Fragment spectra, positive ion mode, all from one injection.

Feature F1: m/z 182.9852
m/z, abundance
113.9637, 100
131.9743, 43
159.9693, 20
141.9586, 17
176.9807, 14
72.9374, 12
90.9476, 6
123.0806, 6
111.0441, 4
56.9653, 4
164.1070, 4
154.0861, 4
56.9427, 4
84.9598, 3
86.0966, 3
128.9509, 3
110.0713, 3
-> Reads as inorganic or metal-containing ion. Confidence 0.80. Retention time: 1.7 min.

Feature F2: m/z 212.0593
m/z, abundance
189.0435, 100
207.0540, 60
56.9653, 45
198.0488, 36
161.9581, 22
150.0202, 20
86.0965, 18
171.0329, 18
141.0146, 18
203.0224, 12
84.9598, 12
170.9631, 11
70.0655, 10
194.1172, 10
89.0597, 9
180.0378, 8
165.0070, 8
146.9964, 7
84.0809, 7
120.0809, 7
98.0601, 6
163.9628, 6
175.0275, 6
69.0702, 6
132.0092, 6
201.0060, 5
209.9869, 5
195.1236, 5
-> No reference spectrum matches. No confident formula. By mass alone: 120.0809 C8H10N+, 98.0601 C5H8NO+, 89.0597 C4H9O2+, 86.0965 C5H12N+, 84.0809 C5H10N+, 70.0655 C4H8N+, 69.0702 C5H9+. Retention time: 1.7 min.

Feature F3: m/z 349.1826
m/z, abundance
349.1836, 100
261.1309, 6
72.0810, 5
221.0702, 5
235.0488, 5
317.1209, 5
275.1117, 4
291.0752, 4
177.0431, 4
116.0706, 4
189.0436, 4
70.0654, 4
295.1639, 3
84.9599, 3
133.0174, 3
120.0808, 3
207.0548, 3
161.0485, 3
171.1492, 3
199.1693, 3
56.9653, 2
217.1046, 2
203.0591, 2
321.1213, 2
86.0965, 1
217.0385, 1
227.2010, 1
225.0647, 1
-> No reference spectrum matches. No confident formula. By mass alone: 120.0808 C8H10N+, 116.0706 C5H10NO2+, 86.0965 C5H12N+, 72.0810 C4H10N+, 70.0654 C4H8N+. Retention time: 1.7 min.

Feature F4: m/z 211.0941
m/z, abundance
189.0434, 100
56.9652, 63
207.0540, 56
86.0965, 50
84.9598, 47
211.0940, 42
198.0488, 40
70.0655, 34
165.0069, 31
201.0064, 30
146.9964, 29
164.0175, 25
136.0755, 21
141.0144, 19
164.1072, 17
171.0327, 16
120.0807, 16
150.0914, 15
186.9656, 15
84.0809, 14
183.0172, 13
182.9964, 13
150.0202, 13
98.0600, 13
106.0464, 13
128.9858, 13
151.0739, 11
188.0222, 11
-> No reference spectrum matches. No confident formula. Precursor loses C2H4O2 to 151.0739. By mass alone: 136.0755 C8H10NO+, 120.0807 C8H10N+, 70.0655 C4H8N+. Retention time: 1.7 min.

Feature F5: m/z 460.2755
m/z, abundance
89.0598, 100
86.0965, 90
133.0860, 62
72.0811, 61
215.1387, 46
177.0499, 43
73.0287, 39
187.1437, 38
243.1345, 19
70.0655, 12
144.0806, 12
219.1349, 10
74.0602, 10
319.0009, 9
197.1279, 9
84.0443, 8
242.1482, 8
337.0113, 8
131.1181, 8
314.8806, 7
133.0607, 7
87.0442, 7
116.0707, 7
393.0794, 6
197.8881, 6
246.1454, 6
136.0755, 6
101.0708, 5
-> Composition C19H42NO11+; not identified further. A better scan would help confirm this. Confidence 0.95. Retention time: 1.7 min.
Peak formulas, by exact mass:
73.0287: C3H5O2+
87.0442: C4H7O2+
89.0598: C4H9O2+

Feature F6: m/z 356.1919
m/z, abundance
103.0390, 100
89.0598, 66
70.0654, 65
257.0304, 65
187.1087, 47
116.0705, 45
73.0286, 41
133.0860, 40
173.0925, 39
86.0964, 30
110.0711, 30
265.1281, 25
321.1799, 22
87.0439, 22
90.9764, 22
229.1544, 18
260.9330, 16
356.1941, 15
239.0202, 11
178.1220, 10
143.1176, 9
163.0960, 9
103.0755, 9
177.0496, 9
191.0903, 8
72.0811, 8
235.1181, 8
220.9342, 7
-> Ion formula probably C14H30NO9+. A better scan would help confirm this. Confidence 0.90. Retention time: 1.7 min.
Peak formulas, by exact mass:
73.0286: C3H5O2+
87.0439: C4H7O2+
89.0598: C4H9O2+
103.0390: C4H7O3+
103.0755: C5H11O2+
163.0960: C7H15O4+
178.1220: C11H16NO+
235.1181: C10H19O6+
265.1281: C11H21O7+ (C3H9NO2 lost)
356.1941: C14H30NO9+ precursor

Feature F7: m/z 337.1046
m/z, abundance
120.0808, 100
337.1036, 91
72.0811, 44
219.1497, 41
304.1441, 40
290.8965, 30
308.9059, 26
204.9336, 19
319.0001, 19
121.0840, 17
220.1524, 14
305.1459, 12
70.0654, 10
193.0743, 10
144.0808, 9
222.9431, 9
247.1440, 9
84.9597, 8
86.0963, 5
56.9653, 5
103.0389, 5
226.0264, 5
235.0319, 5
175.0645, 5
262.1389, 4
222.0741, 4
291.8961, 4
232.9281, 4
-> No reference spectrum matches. No confident formula. By mass alone: 144.0808 C10H10N+, 120.0808 C8H10N+, 103.0389 C4H7O3+, 86.0963 C5H12N+, 72.0811 C4H10N+, 70.0654 C4H8N+. Retention time: 1.7 min.

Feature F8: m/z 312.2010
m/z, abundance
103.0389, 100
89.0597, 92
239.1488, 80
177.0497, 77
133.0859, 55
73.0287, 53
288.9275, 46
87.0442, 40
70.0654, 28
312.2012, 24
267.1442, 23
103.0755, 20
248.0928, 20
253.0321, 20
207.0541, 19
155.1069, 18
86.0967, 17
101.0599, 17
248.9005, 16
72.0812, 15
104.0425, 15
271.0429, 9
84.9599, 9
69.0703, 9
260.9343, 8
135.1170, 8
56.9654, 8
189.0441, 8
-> Composition C13H30NO7+; not identified further. A better scan would help confirm this. Confidence 0.91. Retention time: 1.8 min.
Peak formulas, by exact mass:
69.0703: C5H9+
73.0287: C3H5O2+
87.0442: C4H7O2+
89.0597: C4H9O2+
101.0599: C5H9O2+
103.0389: C4H7O3+
103.0755: C5H11O2+
135.1170: C10H15+
155.1069: C9H15O2+
239.1488: C10H23O6+ (C3H7NO lost)
267.1442: C11H23O7+ (C2H7N lost)
312.2012: C13H30NO7+ precursor

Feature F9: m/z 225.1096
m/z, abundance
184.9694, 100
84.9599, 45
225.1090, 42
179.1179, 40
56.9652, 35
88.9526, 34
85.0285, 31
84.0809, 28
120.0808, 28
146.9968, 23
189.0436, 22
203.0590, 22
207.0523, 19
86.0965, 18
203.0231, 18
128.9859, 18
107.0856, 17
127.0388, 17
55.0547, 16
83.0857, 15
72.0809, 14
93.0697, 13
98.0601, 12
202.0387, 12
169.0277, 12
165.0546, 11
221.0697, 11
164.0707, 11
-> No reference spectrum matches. No confident formula. By mass alone: 120.0808 C8H10N+, 86.0965 C5H12N+, 85.0285 C4H5O2+, 84.0809 C5H10N+, 83.0857 C6H11+, 72.0809 C4H10N+, 55.0547 C4H7+. Retention time: 1.8 min.

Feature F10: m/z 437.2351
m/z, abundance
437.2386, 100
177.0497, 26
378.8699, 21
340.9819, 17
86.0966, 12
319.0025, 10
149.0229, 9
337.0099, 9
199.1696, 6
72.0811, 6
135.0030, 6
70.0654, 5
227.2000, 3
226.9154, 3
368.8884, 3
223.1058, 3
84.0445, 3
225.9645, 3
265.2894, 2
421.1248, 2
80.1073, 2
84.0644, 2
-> Ion formula probably C19H34N4NaO6+. Another ion of the same compound would help confirm this. Confidence 0.61. Retention time: 1.8 min.
Peak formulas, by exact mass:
70.0654: C4H8N+
72.0811: C4H10N+
84.0445: C4H6NO+
86.0966: C5H12N+
135.0030: C2H3N2O5+
149.0229: C8H5O3+
177.0497: C5H9N2O5+
199.1696: C12H23O2+
223.1058: C9H16N2NaO3+
227.2000: C14H27O2+
437.2386: C19H34N4NaO6+ precursor

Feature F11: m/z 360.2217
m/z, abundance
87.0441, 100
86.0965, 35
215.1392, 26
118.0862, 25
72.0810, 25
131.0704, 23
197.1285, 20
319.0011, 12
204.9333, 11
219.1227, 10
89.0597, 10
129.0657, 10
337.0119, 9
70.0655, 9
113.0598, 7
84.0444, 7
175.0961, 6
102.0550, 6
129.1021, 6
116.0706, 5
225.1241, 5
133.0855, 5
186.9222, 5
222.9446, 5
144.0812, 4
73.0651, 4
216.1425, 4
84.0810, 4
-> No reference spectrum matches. No confident formula. By mass alone: 131.0704 C6H11O3+, 129.1021 C6H13N2O+, 129.0657 C5H9N2O2+, 118.0862 C5H12NO2+, 116.0706 C5H10NO2+, 113.0598 C6H9O2+, 102.0550 C4H8NO2+, 89.0597 C4H9O2+, 87.0441 C4H7O2+, 86.0965 C5H12N+, 84.0444 C4H6NO+, 72.0810 C4H10N+, 70.0655 C4H8N+. Retention time: 1.8 min.

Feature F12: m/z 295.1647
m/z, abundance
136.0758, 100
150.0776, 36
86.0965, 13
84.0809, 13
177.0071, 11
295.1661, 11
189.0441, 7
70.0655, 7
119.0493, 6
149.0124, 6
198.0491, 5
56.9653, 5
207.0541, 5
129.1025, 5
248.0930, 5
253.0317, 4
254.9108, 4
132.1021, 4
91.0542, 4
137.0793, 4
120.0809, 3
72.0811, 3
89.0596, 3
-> Tentatively H-Tyr-Leu-OH, CC(C)CC(NC(=O)C(N)Cc1ccc(O)cc1)C(=O)O or a related isomer (C15H22N2O4, [M+H]+). Confidence 0.58. Retention time: 1.8 min.
Peak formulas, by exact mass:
70.0655: C4H8N+
84.0809: C5H10N+
86.0965: C5H12N+
119.0493: C8H7O+
129.1025: C6H13N2O+
136.0758: C8H10NO+
295.1661: C15H23N2O4+ precursor
Candidates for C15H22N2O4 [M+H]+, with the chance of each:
H-Tyr-Leu-OH, CC(C)CC(NC(=O)C(N)Cc1ccc(O)cc1)C(=O)O 0.06
H-Tyr-Ile-OH, CCC(C)C(NC(=O)C(N)Cc1ccc(O)cc1)C(=O)O 0.05
other 0.89

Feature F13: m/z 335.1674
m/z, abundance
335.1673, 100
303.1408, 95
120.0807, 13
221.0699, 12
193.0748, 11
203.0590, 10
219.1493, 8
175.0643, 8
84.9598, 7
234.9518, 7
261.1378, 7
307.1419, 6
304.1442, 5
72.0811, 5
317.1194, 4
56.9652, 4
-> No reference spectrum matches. No confident formula. Precursor loses CH4O to 303.1408. By mass alone: 120.0807 C8H10N+, 72.0811 C4H10N+. Retention time: 1.8 min.

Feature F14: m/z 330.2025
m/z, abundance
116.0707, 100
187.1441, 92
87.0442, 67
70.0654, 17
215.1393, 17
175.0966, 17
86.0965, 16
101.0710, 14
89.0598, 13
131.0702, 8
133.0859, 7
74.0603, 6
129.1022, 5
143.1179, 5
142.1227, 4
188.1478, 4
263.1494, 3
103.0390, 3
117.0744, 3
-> Tentatively Thr-Ile-Pro, CCC(C)C(NC(=O)C(N)C(C)O)C(=O)N1CCCC1C(=O)O or a related isomer (C15H27N3O5, [M+H]+). Confidence 0.51. Retention time: 1.8 min.
Peak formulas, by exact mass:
70.0654: C4H8N+
74.0603: C3H8NO+
86.0965: C5H12N+
87.0442: C4H7O2+
89.0598: C4H9O2+
101.0710: C4H9N2O+
116.0707: C5H10NO2+
129.1022: C6H13N2O+
131.0702: C6H11O3+
142.1227: C8H16NO+
143.1179: C7H15N2O+
175.0966: C8H15O4+
187.1441: C9H19N2O2+
215.1393: C10H19N2O3+

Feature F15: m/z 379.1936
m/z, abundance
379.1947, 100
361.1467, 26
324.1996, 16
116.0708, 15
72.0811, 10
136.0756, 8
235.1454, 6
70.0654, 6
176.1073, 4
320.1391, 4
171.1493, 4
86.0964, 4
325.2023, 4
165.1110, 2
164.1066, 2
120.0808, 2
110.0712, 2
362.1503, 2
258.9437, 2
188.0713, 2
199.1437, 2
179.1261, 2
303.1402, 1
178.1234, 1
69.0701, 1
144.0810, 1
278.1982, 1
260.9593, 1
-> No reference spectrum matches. No confident formula. By mass alone: 171.1493 C9H19N2O+, 136.0756 C8H10NO+, 120.0808 C8H10N+, 116.0708 C5H10NO2+, 110.0712 C5H8N3+, 86.0964 C5H12N+, 72.0811 C4H10N+, 70.0654 C4H8N+. Retention time: 1.8 min.

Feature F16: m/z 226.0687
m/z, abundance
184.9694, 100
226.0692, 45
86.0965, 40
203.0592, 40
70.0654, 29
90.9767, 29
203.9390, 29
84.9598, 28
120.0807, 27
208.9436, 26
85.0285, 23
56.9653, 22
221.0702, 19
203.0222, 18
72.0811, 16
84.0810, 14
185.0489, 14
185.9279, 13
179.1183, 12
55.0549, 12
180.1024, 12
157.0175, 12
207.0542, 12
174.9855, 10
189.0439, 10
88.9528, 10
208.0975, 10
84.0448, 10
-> Composition C8H13NNaO5+; not identified further. Another ion of the same compound would help confirm this. Some main peaks are unassigned, so the spectrum may be mixed. Retention time: 1.8 min.

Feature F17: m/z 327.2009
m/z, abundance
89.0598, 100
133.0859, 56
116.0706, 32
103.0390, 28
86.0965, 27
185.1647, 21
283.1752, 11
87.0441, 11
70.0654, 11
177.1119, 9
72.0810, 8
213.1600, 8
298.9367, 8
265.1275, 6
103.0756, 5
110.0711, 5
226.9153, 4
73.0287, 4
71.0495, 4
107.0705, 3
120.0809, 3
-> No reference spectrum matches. No confident formula. By mass alone: 116.0706 C5H10NO2+, 110.0711 C5H8N3+, 103.0756 C5H11O2+, 103.0390 C4H7O3+, 89.0598 C4H9O2+, 87.0441 C4H7O2+, 86.0965 C5H12N+, 72.0810 C4H10N+, 70.0654 C4H8N+. Retention time: 1.8 min.

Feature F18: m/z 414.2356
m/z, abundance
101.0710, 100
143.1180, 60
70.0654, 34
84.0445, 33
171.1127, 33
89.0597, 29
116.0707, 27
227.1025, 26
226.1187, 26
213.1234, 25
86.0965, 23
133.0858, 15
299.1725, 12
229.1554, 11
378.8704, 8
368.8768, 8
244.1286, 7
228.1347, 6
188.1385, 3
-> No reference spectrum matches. No confident formula. By mass alone: 171.1127 C8H15N2O2+, 143.1180 C7H15N2O+, 116.0707 C5H10NO2+, 101.0710 C4H9N2O+, 89.0597 C4H9O2+, 86.0965 C5H12N+, 84.0445 C4H6NO+, 70.0654 C4H8N+. Retention time: 1.8 min.

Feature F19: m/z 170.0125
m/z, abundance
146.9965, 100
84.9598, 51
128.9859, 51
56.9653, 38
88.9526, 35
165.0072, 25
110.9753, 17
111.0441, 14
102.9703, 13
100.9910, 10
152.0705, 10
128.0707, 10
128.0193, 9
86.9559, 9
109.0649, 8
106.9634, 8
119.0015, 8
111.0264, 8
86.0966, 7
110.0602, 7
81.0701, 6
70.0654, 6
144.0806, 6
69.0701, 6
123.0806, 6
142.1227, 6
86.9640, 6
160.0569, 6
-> Likely calcium adduct ion: CaC5H8NO3+. Confidence 0.79. Retention time: 1.8 min.

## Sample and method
Organism or sample type: Homo sapiens
Mass spectrometer: Q Exactive
Study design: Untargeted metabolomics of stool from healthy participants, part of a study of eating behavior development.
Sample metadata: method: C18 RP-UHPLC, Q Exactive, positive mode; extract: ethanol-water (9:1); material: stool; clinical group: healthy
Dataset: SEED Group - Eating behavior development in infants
